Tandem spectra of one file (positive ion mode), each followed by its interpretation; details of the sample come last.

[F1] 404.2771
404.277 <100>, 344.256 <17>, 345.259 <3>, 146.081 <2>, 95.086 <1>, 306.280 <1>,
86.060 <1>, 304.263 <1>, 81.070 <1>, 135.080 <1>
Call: Tentatively the lipid NAE 20:3;O2 (C22H39NO4, [M+Na]+). Another ion of the same compound would help confirm this. Confidence 0.60. Elutes at 6.3 min.
Fragment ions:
- 81.070 C6H9+
- 86.060 C4H8NO+
- 95.086 C7H11+
- 135.080 C9H11O+
- 146.081 C6H12NO3+
- 304.263 C20H34NO+
- 306.280 C20H36NO+ loss of C2H3NaO3
- 344.256 C20H35NNaO2+ loss of C2H4O2
- 404.277 precursor

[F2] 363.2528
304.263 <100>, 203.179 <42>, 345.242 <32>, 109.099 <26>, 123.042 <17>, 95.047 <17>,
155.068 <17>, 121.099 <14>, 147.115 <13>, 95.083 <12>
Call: Composition C22H35O4+; not identified further. This scan alone may not settle the call. Much of the strong signal is not assigned to this ion. Elutes at 6.3 min.

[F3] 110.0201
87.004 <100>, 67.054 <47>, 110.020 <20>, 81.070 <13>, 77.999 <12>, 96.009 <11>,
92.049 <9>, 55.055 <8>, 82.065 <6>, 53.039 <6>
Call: Formula: undetermined. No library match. Elutes at 6.3 min.

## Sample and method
Source: Alternaria
Instrument: Q Exactive
Material: fungal culture extract
Time: 3 weeks
Method: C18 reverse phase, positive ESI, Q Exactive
Extract: ethyl acetate
Study: Chemical and Genetic Fungal Diversity
Repository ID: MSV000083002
